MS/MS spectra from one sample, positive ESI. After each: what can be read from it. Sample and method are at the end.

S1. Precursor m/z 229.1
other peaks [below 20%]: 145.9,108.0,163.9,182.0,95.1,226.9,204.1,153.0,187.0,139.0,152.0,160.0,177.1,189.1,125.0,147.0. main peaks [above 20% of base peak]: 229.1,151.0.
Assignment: C14H13O3+; most likely C14H12O3 as [M+H]+. No structure assigned. Retention 0.9 min.
Chance of each structure for C14H12O3 [M+H]+: oxybenzone, COc1ccc(C(=O)c2ccccc2)c(O)c1 23% | none of these 77%

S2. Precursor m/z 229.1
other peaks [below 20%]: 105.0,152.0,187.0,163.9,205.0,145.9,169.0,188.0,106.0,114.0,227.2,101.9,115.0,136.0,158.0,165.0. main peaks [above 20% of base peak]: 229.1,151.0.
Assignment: C14H13O3+; most likely C14H12O3 as [M+H]+. No structure assigned. Retention 1.2 min.
Chance of each structure for C14H12O3 [M+H]+: oxybenzone, COc1ccc(C(=O)c2ccccc2)c(O)c1 26% | (4-hydroxy-3-methoxyphenyl)-phenylmethanone, COc1cc(C(=O)c2ccccc2)ccc1O 6% | none of these 68%

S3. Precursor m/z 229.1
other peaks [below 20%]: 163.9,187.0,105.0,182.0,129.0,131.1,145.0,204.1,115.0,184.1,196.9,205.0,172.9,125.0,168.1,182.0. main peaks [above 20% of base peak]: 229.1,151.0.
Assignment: Tentatively oxybenzone, COc1ccc(C(=O)c2ccccc2)c(O)c1 or a related isomer (C14H12O3, [M+H]+). Retention 2.6 min.

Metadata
Sample origin: Homo sapiens
Acquired on: maXis
Preparation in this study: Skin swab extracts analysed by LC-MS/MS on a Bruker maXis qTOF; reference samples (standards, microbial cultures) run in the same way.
Material: skin swab
Study: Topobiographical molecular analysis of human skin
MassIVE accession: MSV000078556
